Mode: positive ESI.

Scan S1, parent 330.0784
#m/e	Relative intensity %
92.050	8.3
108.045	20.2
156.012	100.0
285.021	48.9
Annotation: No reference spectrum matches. Formula candidates: C9H20N3O6S2+ (94% of fragment height); C17H16NO4S+ (89% of fragment height). Mass differences fit C2H7N to 285.021. Retention 168 s.

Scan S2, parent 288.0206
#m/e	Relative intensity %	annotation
68.050	5.3	C4H6N+
92.049	20.6	C6H6N+
108.044	46.6	C6H6NO+
109.048	6.0
110.060	5.3	C6H8NO+
156.011	100.0	C6H6NO2S+
157.015	13.9
158.007	18.0
Annotation: [M+H]+ of C10H10ClN3O3S; best candidate, uncertain: Cc1onc(NS(=O)(=O)c2ccc(N)cc2)c1Cl. Confidence 0.67. Retention 168 s.
Possible structures for C10H10ClN3O3S [M+H]+ (probability): Cc1onc(NS(=O)(=O)c2ccc(N)cc2)c1Cl: 0.67; none of these: 0.33

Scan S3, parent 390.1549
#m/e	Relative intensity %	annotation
149.023	8.0	C8H5O3+
214.086	100.0	C13H12NO2+
215.090	5.4
226.087	14.4	C14H12NO2+
229.109	16.8	C14H15NO2+•
252.066	16.9
270.076	20.6	C15H12NO4+
284.091	20.1	C16H14NO4+
298.106	12.1	C14H18O7+•
358.130	12.7	C19H20NO6+ loss of CH4O
390.155	59.6	precursor
Annotation: Ion C20H24NO7+, likely [M+H]+ of C20H23NO7; structure open. Confidence 0.75. Retention 169 s.

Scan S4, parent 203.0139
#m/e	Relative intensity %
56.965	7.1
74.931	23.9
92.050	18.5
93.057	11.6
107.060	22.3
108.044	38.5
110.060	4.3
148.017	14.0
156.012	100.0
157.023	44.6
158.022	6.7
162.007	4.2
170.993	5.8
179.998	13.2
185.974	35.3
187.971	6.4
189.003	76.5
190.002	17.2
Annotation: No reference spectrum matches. No formula scored well. Retention 169 s.

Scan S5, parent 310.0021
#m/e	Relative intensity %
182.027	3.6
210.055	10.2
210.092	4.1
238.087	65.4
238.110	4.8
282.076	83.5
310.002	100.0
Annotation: Composition C10H10ClN3NaO3S+; not identified further. This ion alone may not settle the call. Retention 170 s.

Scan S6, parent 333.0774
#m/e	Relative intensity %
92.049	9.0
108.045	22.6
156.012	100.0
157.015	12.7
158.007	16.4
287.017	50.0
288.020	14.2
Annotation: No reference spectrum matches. No formula scored well. Retention 170 s.

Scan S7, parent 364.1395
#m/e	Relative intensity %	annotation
57.070	6.6	C4H9+
173.789	6.7
206.930	11.0
332.112	54.8	C17H18NO6+ loss of CH4O
334.344	8.0
347.660	7.4
350.124	100.0	C17H20NO7+ loss of CH2
351.130	7.9
Annotation: Best ion formula, uncertain: C18H22NO7+. A better scan would help confirm this. Confidence 0.82. Retention 180 s.

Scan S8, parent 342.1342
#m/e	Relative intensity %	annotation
238.086	18.5	C15H12NO2+
282.076	30.2	C16H12NO4+ loss of C3H8O
296.092	7.8	C17H14NO4+ loss of C2H6O
310.107	100.0	C18H16NO4+ loss of CH4O
311.110	12.3
342.134	15.6	precursor
Annotation: Best ion formula, uncertain: C19H20NO5+. Confidence 0.60. Retention 192 s.
